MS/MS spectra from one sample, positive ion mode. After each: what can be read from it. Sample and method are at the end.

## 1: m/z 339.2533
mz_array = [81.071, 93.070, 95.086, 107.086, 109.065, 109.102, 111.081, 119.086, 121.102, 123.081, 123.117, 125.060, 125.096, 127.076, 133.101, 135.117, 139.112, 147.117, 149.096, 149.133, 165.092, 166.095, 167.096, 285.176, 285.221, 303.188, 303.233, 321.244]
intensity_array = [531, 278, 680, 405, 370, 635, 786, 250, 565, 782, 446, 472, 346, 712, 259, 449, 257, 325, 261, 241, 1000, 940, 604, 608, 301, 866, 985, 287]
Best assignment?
Neutral losses: H2O to 321.244, 2 H2O to 303.233, 3 H2O to 285.221. Peaks explained: 303.233 C20H31O2+, 165.092 C10H13O2+, 123.081 C8H11O+, 111.081 C7H11O+. Ion C20H35O4+, likely [M+H]+ of C20H34O4; structure open. RT = 866 s

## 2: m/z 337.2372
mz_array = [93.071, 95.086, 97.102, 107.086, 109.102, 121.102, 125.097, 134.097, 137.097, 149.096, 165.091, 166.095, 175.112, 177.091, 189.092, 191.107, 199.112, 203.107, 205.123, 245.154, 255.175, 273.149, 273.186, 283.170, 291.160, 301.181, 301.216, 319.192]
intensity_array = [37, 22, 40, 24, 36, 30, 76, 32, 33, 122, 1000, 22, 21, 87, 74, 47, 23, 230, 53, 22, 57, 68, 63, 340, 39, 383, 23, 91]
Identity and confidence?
Assigned ions: 177.091 C11H13O2+, 165.091 C10H13O2+, 149.096 C10H13O+, 125.097 C8H13O+. Ion C20H33O4+, likely [M+H]+ of C20H32O4; structure open. RT = 868 s

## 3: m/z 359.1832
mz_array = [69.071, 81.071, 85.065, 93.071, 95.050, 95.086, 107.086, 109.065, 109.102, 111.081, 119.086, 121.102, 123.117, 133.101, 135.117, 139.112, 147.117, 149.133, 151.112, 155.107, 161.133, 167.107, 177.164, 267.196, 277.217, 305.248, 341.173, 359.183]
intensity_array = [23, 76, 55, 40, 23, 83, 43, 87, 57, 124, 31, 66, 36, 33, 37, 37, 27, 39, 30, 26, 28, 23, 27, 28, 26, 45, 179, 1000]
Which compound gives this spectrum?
Neutral losses: H2O to 341.173. Fragments with one fitting formula: 121.102 C9H13+, 109.102 C8H13+, 109.065 C7H9O+, 107.086 C8H11+, 95.086 C7H11+, 93.071 C7H9+, 85.065 C5H9O+, 81.071 C6H9+. Formula candidates: C16H27N2O7+, score 0.11. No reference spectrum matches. RT = 865 s

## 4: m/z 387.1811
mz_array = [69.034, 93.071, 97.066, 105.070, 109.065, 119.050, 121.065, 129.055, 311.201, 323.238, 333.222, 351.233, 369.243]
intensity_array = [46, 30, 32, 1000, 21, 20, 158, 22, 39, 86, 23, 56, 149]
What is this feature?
Main product ions: 121.065 C8H9O+, 105.070 C8H9+, 69.034 C4H5O+. Ion C22H27O6+, likely [M+H]+ of C22H26O6; structure open. RT = 876 s.
Chance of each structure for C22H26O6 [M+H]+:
  51% Cc1ccc(C2OC3COC(c4ccc(C)cc4)OC3C(C(O)CO)O2)cc1
  5% Cc1ccc(C2OCC(C3OC(c4ccc(C)cc4)OC3C(O)CO)O2)cc1
  4% Cc1ccc(C2OCC(C(O)C(O)C3COC(c4ccc(C)cc4)O3)O2)cc1
  40% something else

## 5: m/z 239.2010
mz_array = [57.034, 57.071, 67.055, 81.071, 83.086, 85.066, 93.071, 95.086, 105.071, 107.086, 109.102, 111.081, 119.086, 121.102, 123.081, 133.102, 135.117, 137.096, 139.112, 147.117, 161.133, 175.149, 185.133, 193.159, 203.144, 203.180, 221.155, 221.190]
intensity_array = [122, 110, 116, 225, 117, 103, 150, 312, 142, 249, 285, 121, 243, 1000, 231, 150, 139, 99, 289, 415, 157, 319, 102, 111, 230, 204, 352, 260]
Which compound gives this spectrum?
Neutral losses: H2O to 221.190, 2 H2O to 203.180, C2H6O to 193.159. Main product ions: 221.190 C15H25O+, 175.149 C13H19+, 139.112 C9H15O+, 121.102 C9H13+, 109.102 C8H13+, 95.086 C7H11+. Ion C15H27O2+, likely [M+H]+ of C15H26O2; structure open. RT = 875 s

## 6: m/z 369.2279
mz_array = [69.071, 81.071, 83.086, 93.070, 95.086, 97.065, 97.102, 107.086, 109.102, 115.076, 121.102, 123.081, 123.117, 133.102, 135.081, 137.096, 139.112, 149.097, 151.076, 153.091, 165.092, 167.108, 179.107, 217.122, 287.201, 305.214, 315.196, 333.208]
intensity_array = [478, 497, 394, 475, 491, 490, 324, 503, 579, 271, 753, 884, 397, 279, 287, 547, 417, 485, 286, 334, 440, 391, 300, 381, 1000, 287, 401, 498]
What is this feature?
Neutral losses: 2 H2O to 333.208, 3 H2O to 315.196, CH2O2 + H2O to 305.214. Assigned ions: 287.201 C19H27O2+, 123.081 C8H11O+, 121.102 C9H13+, 109.102 C8H13+. Ion formula probably C20H33O6+. RT = 871 s

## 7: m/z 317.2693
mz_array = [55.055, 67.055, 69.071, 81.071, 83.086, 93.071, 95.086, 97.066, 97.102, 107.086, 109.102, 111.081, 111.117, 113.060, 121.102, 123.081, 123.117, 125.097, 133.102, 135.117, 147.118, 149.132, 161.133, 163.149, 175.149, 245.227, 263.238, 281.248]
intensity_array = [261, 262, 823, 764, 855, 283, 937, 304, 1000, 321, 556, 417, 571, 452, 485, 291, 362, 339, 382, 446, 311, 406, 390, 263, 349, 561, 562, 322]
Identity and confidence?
Neutral losses: 2 H2O to 281.248, 3 H2O to 263.238. Fragments: 111.117 C8H15+, 97.102 C7H13+, 95.086 C7H11+, 83.086 C6H11+, 81.071 C6H9+, 69.071 C5H9+. [M+H]+ of C18H36O4; probably 9,10-Dihydroxystearic acid, CCCCCCCCC(O)C(O)CCCCCCCC(=O)O or a near isomer. RT = 875 s

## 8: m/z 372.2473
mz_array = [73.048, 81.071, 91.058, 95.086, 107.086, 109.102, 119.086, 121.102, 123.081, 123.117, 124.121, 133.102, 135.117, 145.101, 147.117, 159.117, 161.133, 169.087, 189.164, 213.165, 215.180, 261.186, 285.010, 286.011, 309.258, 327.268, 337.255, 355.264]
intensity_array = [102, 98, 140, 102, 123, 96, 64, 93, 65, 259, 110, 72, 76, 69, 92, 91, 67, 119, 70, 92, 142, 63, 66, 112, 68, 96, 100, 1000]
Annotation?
Fragments with one fitting formula: 159.117 C12H15+, 147.117 C11H15+, 123.117 C9H15+, 121.102 C9H13+, 109.102 C8H13+, 107.086 C8H11+, 95.086 C7H11+, 81.071 C6H9+. Formula: undetermined. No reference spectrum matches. RT = 874 s

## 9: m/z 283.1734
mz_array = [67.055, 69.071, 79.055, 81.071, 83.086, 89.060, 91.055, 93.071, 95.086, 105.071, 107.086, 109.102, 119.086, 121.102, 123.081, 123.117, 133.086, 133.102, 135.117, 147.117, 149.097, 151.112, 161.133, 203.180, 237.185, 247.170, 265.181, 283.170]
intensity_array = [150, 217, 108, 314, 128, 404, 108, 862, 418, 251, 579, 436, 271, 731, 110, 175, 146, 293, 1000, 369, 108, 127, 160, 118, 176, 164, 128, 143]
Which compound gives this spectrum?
Fragments with one fitting formula: 147.117 C11H15+, 135.117 C10H15+, 121.102 C9H13+, 109.102 C8H13+, 107.086 C8H11+, 95.086 C7H11+, 93.071 C7H9+, 89.060 C4H9O2+. Formula: undetermined. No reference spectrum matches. RT = 867 s

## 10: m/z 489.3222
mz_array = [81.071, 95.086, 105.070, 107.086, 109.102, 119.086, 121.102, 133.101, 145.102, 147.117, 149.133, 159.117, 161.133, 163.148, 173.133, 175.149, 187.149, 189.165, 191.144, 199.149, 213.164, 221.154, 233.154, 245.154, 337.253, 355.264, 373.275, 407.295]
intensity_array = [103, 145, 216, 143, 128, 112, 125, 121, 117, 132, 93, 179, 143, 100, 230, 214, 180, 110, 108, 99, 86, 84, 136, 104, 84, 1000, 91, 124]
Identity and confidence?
Fragments: 355.264 C24H35O2+, 173.133 C13H17+, 105.070 C8H9+. Ion formula probably C29H45O6+. RT = 877 s.
Chance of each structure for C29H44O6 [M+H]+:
  11% CC1(C)CCC2(C(=O)O)CCC3=C(CCC4C3(C)CCC3C4(C)CC(O)C(O)C3(C)C(=O)O)C2C1
  89% something else

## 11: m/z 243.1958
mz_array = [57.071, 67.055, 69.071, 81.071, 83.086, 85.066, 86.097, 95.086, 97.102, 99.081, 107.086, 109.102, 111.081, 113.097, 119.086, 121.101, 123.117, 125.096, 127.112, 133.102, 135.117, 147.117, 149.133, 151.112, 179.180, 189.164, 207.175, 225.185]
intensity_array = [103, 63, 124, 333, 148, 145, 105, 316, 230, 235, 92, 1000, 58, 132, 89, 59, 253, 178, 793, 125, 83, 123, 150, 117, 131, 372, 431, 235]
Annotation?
Neutral losses: H2O to 225.185, 2 H2O to 207.175, 3 H2O to 189.164, CH2O2 + H2O to 179.180. Fragments with one fitting formula: 123.117 C9H15+, 109.102 C8H13+, 99.081 C6H11O+, 97.102 C7H13+, 95.086 C7H11+, 85.066 C5H9O+, 83.086 C6H11+, 81.071 C6H9+. Formula: undetermined. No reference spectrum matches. RT = 864 s

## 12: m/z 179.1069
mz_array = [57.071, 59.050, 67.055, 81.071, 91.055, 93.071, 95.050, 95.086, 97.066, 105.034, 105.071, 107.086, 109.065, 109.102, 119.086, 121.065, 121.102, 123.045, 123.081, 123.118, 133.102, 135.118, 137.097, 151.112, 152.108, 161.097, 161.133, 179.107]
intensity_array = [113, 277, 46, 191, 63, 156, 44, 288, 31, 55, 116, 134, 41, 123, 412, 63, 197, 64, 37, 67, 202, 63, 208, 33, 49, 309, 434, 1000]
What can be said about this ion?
Neutral losses: H2O to 161.097, C2H2O to 137.097, CH2O2 to 133.102, C2H4O2 to 119.086. Fragment formulas: 161.097 C11H13O+, 119.086 C9H11+, 95.086 C7H11+, 59.050 C3H7O+. Ion C11H15O2+, likely [M+H]+ of C11H14O2; structure open. RT = 874 s

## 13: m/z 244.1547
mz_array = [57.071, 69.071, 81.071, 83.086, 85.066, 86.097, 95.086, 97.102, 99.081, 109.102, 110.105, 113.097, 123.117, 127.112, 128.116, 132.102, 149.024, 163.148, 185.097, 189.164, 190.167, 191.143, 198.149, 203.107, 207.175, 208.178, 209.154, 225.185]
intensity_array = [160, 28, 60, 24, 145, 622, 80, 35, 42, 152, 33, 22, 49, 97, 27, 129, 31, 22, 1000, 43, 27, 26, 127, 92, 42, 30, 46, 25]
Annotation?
Neutral losses: CH2O2 to 198.149. Fragments: 109.102 C8H13+, 86.097 C5H12N+, 85.066 C5H9O+, 57.071 C4H9+. Composition C12H22NO4+; not identified further. Class: Carboxylic acids and derivatives. RT = 868 s

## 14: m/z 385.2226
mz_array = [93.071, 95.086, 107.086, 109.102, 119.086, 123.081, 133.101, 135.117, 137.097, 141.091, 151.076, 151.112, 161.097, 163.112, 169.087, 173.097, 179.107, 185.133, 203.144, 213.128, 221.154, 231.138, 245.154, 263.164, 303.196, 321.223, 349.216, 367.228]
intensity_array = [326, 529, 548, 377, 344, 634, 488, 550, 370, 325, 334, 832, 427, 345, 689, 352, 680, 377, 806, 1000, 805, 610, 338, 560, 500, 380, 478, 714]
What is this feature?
Ion C20H33O7+, likely [M+H]+ of C20H32O7; structure open. RT = 865 s

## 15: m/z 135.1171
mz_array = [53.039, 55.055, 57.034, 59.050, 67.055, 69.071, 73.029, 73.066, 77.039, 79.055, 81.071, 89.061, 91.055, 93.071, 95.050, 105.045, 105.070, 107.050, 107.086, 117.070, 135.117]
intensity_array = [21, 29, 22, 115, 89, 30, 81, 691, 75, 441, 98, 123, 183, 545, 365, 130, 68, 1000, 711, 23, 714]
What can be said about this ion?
Neutral losses: C2H4 to 107.086, C3H6 to 93.071, C4H8 to 79.055. Fragments: 107.086 C8H11+, 93.071 C7H9+. Composition C10H15+; not identified further. RT = 875 s

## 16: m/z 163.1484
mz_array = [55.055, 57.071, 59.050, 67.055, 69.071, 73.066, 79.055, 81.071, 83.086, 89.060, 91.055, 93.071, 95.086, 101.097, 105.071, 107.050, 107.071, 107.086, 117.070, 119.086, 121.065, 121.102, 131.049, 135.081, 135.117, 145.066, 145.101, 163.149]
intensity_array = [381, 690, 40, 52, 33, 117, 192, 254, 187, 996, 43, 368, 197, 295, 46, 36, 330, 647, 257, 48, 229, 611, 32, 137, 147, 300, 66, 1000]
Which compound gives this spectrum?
Neutral losses: C2H4 to 135.117, C3H6 to 121.102, C4H8 to 107.086, C5H8 to 95.086. Ion C12H19+, likely [M+H-H2O]+ of C12H20O; structure open. A better scan would help confirm this. RT = 875 s

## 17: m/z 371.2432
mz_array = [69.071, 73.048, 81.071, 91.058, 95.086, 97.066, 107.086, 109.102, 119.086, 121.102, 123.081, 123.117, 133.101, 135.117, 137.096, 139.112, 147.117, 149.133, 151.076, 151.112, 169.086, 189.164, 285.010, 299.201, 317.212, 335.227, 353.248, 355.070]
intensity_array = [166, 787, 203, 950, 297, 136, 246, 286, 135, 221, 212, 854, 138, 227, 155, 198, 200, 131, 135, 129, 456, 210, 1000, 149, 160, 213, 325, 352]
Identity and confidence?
Neutral losses: 3 H2O to 317.212. Fragments: 169.086 C9H13O3+, 123.117 C9H15+, 109.102 C8H13+, 95.086 C7H11+. Ion formula probably C20H35O6+. RT = 865 s

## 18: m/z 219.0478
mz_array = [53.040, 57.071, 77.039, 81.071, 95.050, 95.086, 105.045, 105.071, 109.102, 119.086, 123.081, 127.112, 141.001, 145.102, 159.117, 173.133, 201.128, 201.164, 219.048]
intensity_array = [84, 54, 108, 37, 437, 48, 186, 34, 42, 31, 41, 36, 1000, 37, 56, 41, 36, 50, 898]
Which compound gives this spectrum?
Neutral losses: C6H6 to 141.001. Likely Diphenylsulfone, O=S(=O)(c1ccccc1)c1ccccc1 (C12H10O2S, [M+H]+). Class: Benzene and substituted derivatives. RT = 873 s.
Chance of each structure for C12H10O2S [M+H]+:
  71% Diphenylsulfone, O=S(=O)(c1ccccc1)c1ccccc1
  29% something else

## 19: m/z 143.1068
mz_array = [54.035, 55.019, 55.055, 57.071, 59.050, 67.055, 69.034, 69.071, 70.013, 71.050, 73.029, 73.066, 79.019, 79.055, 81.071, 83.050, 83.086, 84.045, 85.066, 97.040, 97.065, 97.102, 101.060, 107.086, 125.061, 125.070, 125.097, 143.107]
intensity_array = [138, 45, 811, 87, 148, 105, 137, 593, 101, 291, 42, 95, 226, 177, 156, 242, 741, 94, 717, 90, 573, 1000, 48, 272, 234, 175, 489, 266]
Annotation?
Neutral losses: H2O to 125.097, CH2O2 to 97.102, C2H6O to 97.065, C2H4O2 to 83.086. Fragments: 97.102 C7H13+, 85.066 C5H9O+, 83.086 C6H11+, 55.055 C4H7+. Ion C8H15O2+, likely [M+H]+ of C8H14O2; structure open. RT = 874 s

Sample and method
Organism: Mus musculus
Instrument: Q-Exactive
Study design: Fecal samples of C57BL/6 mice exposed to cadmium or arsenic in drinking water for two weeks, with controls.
Method: nanoLC Q-Exactive positive DDA
Material: feces
Time: 2 weeks exposure
Strain: C57BL/6
Medium: drinking water
Project: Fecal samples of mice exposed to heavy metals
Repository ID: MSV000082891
